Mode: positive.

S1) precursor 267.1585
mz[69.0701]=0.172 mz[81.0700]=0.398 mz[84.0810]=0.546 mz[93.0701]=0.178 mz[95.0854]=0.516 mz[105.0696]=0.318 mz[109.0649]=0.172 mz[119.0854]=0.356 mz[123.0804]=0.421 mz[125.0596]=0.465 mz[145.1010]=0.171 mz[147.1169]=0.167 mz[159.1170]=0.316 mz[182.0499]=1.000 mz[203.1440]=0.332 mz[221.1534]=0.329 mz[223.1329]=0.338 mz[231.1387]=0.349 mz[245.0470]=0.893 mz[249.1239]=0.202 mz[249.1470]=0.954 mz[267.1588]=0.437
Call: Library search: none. No formula scored well. Mass differences fit H2O to 249.1470, 2 H2O to 231.1387, CH2O2 to 221.1534. Fragments with one fitting formula: 159.1170 C12H15+, 147.1169 C11H15+, 145.1010 C11H13+, 125.0596 C7H9O2+, 123.0804 C8H11O+, 119.0854 C9H11+, 109.0649 C7H9O+, 105.0696 C8H9+, 95.0854 C7H11+, 93.0701 C7H9+, 84.0810 C5H10N+, 81.0700 C6H9+, 69.0701 C5H9+. Possible markers: 84.0810 (lysine or pipecolate immonium). RT 3.0 min.

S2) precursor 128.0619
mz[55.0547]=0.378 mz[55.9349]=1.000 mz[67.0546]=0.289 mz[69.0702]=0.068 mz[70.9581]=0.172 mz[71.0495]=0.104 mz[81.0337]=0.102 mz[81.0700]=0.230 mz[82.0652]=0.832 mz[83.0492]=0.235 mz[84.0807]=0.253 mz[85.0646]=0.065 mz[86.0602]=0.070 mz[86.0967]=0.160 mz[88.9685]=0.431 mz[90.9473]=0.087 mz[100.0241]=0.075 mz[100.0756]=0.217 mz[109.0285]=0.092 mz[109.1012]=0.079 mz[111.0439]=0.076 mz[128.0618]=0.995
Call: Reads as inorganic or metal-containing ion. This scan alone may not settle the call. Estimated probability 0.78. RT 3.0 min.

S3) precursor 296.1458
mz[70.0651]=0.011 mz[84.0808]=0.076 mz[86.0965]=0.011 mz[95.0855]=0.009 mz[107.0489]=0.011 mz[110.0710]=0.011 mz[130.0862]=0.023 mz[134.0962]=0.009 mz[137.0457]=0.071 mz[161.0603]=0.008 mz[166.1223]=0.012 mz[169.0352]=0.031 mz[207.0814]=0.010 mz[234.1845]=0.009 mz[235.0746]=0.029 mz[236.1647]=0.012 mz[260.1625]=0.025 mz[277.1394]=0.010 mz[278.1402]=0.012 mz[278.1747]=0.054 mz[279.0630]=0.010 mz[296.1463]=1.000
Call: Ion formula probably C19H22NS+. This scan alone may not settle the call. RT 3.0 min.

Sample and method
Species: Mus musculus
MS platform: Q Exactive
Method: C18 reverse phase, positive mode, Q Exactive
Extract: methanol-water (1:1)
Strain: C57BL/6N
Treatment: MV
Material: stool
Sleep: sleep deprivation
Time: pre sleep deprivation
Latitude and longitude as deposited: 42.06 N, 87.67 W
Data set: ONR Primary - Stool
